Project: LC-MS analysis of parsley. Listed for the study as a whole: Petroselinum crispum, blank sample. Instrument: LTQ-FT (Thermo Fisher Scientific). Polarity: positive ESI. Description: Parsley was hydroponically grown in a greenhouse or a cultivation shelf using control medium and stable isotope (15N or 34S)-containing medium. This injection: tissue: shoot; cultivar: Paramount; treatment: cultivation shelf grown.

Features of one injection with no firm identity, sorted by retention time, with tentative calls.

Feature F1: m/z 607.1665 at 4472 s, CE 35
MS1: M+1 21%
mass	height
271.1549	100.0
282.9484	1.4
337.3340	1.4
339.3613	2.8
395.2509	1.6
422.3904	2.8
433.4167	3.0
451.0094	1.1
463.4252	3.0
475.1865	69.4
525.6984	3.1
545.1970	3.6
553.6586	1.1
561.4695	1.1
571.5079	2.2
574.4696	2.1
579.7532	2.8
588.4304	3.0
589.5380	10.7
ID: Formula candidates: C29H27N4O11+ (score 0.15, explains 41%). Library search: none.

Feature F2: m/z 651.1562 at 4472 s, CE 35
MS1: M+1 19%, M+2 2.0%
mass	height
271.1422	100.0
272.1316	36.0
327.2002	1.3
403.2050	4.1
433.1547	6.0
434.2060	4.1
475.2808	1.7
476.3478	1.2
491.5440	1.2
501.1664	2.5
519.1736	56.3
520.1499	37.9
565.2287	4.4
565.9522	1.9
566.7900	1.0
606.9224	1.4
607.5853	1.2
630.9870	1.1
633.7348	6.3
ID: Formula candidates: C21H37N2O17P2+ (score 0.34, explains 74%). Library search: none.

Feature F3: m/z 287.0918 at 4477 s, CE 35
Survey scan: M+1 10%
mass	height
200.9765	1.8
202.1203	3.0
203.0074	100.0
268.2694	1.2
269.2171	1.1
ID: Tentative composition C16H15O5+. This scan alone may not settle the call. Some main peaks are unassigned, so the spectrum may be mixed.

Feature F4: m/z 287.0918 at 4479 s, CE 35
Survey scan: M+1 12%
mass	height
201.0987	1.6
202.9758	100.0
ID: Tentative composition C16H15O5+. This scan alone may not settle the call. Some main peaks are unassigned, so the spectrum may be mixed.

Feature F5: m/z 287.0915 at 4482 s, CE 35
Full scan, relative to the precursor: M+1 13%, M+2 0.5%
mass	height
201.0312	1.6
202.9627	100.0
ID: Tentative composition C16H15O5+. This scan alone may not settle the call. Some main peaks are unassigned, so the spectrum may be mixed.

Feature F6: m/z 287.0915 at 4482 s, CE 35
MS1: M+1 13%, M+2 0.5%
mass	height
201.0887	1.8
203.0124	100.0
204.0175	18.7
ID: Tentative composition C16H15O5+. This scan alone may not settle the call.

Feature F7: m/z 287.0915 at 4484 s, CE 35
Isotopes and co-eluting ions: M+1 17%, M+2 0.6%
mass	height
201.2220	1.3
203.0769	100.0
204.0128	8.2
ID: Tentative composition C16H15O5+. This scan alone may not settle the call. Some main peaks are unassigned, so the spectrum may be mixed.

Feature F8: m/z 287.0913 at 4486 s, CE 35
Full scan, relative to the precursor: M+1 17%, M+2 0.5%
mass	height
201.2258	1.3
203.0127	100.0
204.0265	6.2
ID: Tentative composition C16H15O5+.

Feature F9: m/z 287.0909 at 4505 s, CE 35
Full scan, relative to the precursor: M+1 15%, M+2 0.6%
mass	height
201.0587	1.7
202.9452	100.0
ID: Tentative composition C16H15O5+. This scan alone may not settle the call. Some main peaks are unassigned, so the spectrum may be mixed.

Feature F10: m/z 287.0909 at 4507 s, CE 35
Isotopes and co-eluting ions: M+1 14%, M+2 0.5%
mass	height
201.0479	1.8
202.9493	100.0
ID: Tentative composition C16H15O5+. This scan alone may not settle the call. Some main peaks are unassigned, so the spectrum may be mixed.

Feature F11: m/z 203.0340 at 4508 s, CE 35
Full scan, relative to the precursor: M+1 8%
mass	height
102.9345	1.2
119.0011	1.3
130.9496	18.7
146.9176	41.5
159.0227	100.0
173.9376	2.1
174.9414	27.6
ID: Reads as inorganic or metal-containing ion.

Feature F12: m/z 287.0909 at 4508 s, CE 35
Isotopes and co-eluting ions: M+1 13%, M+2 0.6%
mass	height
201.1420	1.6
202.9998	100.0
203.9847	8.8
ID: Tentative composition C16H15O5+. This scan alone may not settle the call. Some main peaks are unassigned, so the spectrum may be mixed.

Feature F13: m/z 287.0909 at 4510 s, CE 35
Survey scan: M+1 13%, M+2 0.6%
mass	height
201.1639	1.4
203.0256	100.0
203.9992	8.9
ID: Tentative composition C16H15O5+. This scan alone may not settle the call. Some main peaks are unassigned, so the spectrum may be mixed.

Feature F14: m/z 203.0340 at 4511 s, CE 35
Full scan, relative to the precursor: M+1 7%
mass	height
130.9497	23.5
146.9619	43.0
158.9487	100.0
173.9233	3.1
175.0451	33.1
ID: Reads as inorganic or metal-containing ion.

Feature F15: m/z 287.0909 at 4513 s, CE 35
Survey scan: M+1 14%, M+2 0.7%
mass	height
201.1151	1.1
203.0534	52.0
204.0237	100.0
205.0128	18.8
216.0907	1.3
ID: Tentative composition C16H15O5+. This scan alone may not settle the call. Some main peaks are unassigned, so the spectrum may be mixed.

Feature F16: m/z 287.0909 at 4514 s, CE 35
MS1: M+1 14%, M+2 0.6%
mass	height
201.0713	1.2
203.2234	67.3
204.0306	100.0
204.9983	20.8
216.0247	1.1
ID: Tentative composition C16H15O5+. This scan alone may not settle the call. Some main peaks are unassigned, so the spectrum may be mixed.

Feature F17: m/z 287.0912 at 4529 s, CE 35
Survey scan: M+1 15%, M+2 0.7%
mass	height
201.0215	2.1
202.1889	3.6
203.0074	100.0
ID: Tentative composition C16H15O5+. This scan alone may not settle the call. Some main peaks are unassigned, so the spectrum may be mixed.

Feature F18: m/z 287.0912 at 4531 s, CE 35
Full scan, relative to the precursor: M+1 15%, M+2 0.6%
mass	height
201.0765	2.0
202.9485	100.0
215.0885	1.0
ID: Tentative composition C16H15O5+. This scan alone may not settle the call. Some main peaks are unassigned, so the spectrum may be mixed.

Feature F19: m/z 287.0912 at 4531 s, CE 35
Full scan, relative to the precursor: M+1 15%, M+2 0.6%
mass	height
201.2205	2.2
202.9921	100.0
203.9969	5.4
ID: Tentative composition C16H15O5+. This scan alone may not settle the call. Some main peaks are unassigned, so the spectrum may be mixed.

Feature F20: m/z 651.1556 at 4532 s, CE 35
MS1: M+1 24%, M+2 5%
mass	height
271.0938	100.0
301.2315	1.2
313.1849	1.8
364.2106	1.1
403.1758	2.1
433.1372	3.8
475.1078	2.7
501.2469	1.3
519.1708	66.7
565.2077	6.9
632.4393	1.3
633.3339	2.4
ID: Formula candidates: C21H37N2O17P2+ (score 0.62, explains 85%). Top candidate: [M+H]+ of C21H36N2O17P2. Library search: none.

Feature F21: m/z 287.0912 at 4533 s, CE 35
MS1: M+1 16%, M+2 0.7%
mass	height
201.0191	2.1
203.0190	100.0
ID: Tentative composition C16H15O5+. This scan alone may not settle the call. Some main peaks are unassigned, so the spectrum may be mixed.

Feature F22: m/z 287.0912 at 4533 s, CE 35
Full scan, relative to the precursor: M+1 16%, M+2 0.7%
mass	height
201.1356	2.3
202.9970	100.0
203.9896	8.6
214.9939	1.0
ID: Tentative composition C16H15O5+. This scan alone may not settle the call.
Candidates for C16H14O5 [M+H]+, with the chance of each: Oxypeucedanin, CC1(C)OC1COc1c2ccoc2cc2oc(=O)ccc12, p=0.19 | Pabulenol, C=C(C)C(O)COc1c2ccoc2cc2oc(=O)ccc12, p=0.03 | not listed, p=0.78
